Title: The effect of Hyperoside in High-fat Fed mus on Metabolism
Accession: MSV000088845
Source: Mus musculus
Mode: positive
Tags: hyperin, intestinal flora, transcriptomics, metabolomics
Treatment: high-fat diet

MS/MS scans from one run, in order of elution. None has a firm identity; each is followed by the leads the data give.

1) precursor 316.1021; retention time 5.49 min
Dominant [30-100%]: 184.0603 [C8H10NO4+]	166.0496 [C8H8NO3+]
Intermediate [10-30%]: 116.0707 [C5H10NO2+]	70.0656 [C4H8N+]	84.0812 [C5H10N+]	156.0476
Minor [0-10%]: 173.0743	173.0922	213.1233	129.1024	130.0863 [C6H12NO2+]	86.0966	72.0812	187.1071	201.0869	201.0692
Call: Best ion formula, uncertain: C13H18NO8+. Estimated probability 0.80.

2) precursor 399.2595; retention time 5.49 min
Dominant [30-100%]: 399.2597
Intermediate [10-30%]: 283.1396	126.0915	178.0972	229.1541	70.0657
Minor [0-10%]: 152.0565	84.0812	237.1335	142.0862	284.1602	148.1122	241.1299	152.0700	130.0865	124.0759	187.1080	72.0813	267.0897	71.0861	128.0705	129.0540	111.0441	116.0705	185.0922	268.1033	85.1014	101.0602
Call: Formula candidates: C19H35N4O5+ (70% of fragment height). Fragments with one fitting formula: 148.1122 C10H14N+, 142.0862 C7H12NO2+, 130.0865 C6H12NO2+, 128.0705 C6H10NO2+, 126.0915 C7H12NO+, 124.0759 C7H10NO+, 116.0705 C5H10NO2+, 111.0441 C6H7O2+, 85.1014 C6H13+, 84.0812 C5H10N+. Possible markers: 84.0812 (lysine or pipecolate immonium).

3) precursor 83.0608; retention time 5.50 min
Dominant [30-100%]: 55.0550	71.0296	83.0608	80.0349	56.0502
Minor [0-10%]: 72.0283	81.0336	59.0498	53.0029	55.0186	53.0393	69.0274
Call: Losses from the precursor: HCN to 56.0502.

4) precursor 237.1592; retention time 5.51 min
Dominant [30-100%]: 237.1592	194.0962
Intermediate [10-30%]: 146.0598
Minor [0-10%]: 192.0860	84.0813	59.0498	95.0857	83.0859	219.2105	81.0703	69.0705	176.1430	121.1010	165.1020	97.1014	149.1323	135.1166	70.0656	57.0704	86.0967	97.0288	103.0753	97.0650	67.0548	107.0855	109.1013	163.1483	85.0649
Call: Fragments with one fitting formula: 165.1020 C9H13N2O+, 149.1323 C11H17+, 135.1166 C10H15+, 121.1010 C9H13+, 103.0753 C5H11O2+, 97.1014 C7H13+, 97.0650 C6H9O+, 97.0288 C5H5O2+, 95.0857 C7H11+, 86.0967 C5H12N+, 83.0859 C6H11+, 81.0703 C6H9+, 70.0656 C4H8N+.

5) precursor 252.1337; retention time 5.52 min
Dominant [30-100%]: 234.1235 [C12H16N3O2+ loss of H2O]	193.0854 [C11H13O3+ loss of CH5N3]	136.0616
Intermediate [10-30%]: 70.0658 [C4H8N+]	84.0811 [C5H10N+]
Minor [0-10%]: 59.0498 [C3H7O+]	149.0958 [C10H13O+]	72.0813 [C4H10N+]	121.1014 [C9H13+]	60.0814 [C3H10N+]	86.0968	148.0757	115.0866	95.0860	58.0658	137.0591	234.1593	120.0810	107.0497	165.0543	105.0701	81.0703	69.0705	107.0860	206.0931	116.0706
Call: Best ion formula, uncertain: C12H18N3O3+. Estimated probability 0.57.

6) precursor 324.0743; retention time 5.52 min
Dominant [30-100%]: 236.1276	225.0753 [C11H13O5+ loss of H5NO3S]	72.0813	307.2009	183.0649 [C9H11O4+]
Intermediate [10-30%]: 84.0812	253.1543
Minor [0-10%]: 70.0656	130.0861	57.0706 [C4H9+]	137.0600	110.0713	86.0965	247.2420	81.0704	149.0233	116.0712	83.0859
Call: Best ion formula, uncertain: C11H18NO8S+. This spectrum alone may not be enough to confirm it. Estimated probability 0.67.

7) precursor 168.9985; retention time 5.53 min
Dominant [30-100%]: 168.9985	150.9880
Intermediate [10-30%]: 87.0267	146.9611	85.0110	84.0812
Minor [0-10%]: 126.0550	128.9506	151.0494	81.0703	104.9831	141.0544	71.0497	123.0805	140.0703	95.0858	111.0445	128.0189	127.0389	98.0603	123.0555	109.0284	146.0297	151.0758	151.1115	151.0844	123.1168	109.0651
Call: Losses from the precursor: H2O to 150.9880, CH2O2 + H2O to 104.9831.

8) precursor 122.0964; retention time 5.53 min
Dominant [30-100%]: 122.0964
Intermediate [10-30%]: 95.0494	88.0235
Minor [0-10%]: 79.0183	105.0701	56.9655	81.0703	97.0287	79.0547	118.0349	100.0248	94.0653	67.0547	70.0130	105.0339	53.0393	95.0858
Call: Best ion formula, uncertain: C8H12N+. This spectrum alone may not be enough to confirm it.

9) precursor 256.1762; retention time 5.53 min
Dominant [30-100%]: 256.1763 [precursor]	197.1283 [C10H17N2O2+ loss of CH5N3]
Intermediate [10-30%]: 239.1501 [C11H19N4O2+ loss of NH3]
Minor [0-10%]: 70.0658 [C4H8N+]	215.0492	98.0602 [C5H8NO+]	57.0707 [C4H9+]	169.1329 [C9H17N2O+ loss of C2H5N3O]	69.0704 [C5H9+]	81.0703 [C6H9+]	110.0964 [C7H12N+]	238.1075	159.9692	83.0859 [C6H11+]	209.9819	210.1123	191.9711	97.1014 [C7H13+]	71.0861 [C5H11+]	84.0811 [C5H10N+]	95.0859 [C7H11+]	233.0587	55.0548 [C4H7+]	133.0314	168.1499	135.1169	196.1445	85.1017
Call: Likely formula C11H21N5O2 ([M+H]+, ion C11H22N5O2+). Likely class: Carboxylic acids and derivatives. Estimated probability 0.76.
Candidates for C11H21N5O2 [M+H]+, with the chance of each: 0.10 NC(N)=NCCCCNC(=O)C1CCCN1C=O; 0.05 CC(C)C1NC(=O)C(CCCNC(=N)N)NC1=O (in silico); 0.85 not listed

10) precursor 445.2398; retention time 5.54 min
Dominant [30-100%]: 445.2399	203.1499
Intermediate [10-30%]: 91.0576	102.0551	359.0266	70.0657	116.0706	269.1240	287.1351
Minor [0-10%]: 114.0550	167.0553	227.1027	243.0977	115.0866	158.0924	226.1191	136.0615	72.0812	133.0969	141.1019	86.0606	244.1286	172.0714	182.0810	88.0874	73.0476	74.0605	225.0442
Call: Fragments with one fitting formula: 158.0924 C6H12N3O2+, 116.0706 C5H10NO2+, 115.0866 C5H11N2O+, 114.0550 C5H8NO2+, 102.0551 C4H8NO2+.

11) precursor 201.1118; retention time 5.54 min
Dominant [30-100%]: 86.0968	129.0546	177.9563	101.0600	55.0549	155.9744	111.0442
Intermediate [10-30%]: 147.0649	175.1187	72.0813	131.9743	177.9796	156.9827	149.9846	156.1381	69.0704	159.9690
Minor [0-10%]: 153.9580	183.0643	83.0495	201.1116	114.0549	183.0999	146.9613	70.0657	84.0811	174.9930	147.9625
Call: Losses from the precursor: C5H8O4 to 69.0704, C6H10O4 to 55.0549. Fragments with one fitting formula: 147.0649 C6H11O4+, 129.0546 C6H9O3+, 111.0442 C6H7O2+, 101.0600 C5H9O2+, 84.0811 C5H10N+, 83.0495 C5H7O+.

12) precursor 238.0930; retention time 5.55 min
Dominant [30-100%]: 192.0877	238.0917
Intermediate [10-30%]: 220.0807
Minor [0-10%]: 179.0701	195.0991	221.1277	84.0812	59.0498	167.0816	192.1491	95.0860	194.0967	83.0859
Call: Losses from the precursor: CH2O2 to 192.0877.

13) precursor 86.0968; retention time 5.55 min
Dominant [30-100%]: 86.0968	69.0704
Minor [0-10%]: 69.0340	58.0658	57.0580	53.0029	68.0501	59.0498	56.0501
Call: Losses from the precursor: NH3 to 69.0704, C2H4 to 58.0658.

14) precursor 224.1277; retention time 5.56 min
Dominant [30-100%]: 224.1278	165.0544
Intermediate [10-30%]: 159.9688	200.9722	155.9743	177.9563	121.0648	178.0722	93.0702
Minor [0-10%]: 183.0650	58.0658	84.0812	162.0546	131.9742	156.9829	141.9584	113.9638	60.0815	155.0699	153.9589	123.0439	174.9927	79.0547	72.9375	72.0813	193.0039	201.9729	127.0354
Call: Best ion formula, uncertain: C12H18NO3+.

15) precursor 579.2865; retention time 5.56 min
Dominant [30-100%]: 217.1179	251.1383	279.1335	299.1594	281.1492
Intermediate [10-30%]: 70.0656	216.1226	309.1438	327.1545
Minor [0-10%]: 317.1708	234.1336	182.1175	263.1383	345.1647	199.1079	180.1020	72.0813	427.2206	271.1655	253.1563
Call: Formula candidates: C24H43N4O12+ (89% of fragment height).

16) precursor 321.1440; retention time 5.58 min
Dominant [30-100%]: 321.1439 [precursor]	140.0704 [C7H10NO2+]	60.0563	236.1389	158.0809 [C7H12NO3+]
Intermediate [10-30%]: 255.1116	70.0658 [C4H8N+]	128.0703 [C6H10NO2+]	84.0812 [C5H10N+]	174.0760 [C7H12NO4+]	174.0945	160.0751 [C10H10NO+]	164.0706 [C9H10NO2+]	219.0762 [C11H11N2O3+]	72.0813 [C4H10N+]	303.1328	262.1171	116.0707 [C5H10NO2+]	99.0916 [C5H11N2+]
Minor [0-10%]: 201.1020 [C12H13N2O+]	130.0863 [C6H12NO2+]	219.1131 [C12H15N2O2+]	126.0914 [C7H12NO+]	111.0441 [C6H7O2+]	176.0919 [C7H14NO4+]	237.9652	86.0968 [C5H12N+]	193.0974 [C10H13N2O2+]
Call: Best ion formula, uncertain: C16H21N2O5+. Estimated probability 0.66.

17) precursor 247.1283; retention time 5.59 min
Dominant [30-100%]: 118.0863 [C5H12NO2+ (*NC(C(=O)O)C(C)C)]	72.0813 [C4H10N+ valine immonium]	84.0448 [C4H6NO+]	184.0966 [C9H14NO3+ loss of CH5NO2]
Intermediate [10-30%]: 130.0497 [C5H8NO3+ (*C(=O)CCC(N)C(=O)O)]	230.1018 [C10H16NO5+ loss of NH3]	247.1281 [precursor]
Minor [0-10%]: 156.1017
Call: Likely gamma-glutamylvaline, CC(C)C(NC(=O)CCC(N)C(=O)O)C(=O)O (C10H18N2O5, [M+H]+). Likely class: Carboxylic acids and derivatives. Estimated probability 0.71.
Candidates for C10H18N2O5 [M+H]+, with the chance of each: 0.71 gamma-glutamylvaline, CC(C)C(NC(=O)CCC(N)C(=O)O)C(=O)O; 0.04 2-amino-5-[[(1S)-1-carboxybutyl]amino]-5-oxopentanoic acid, CCCC(NC(=O)CCC(N)C(=O)O)C(=O)O; 0.25 not listed

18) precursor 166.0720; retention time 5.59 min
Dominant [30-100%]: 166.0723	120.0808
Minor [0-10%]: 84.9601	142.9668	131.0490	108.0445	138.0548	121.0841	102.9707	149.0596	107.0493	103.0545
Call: Best ion formula, uncertain: C6H8N5O+. This spectrum alone may not be enough to confirm it.

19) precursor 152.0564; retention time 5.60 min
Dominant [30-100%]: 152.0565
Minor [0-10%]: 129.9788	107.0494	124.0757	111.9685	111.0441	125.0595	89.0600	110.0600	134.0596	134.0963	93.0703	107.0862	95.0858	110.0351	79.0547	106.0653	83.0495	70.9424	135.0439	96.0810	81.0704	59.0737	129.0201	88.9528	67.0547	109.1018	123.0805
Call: Best ion formula, uncertain: C5H6N5O+. Possibly formed in the source.
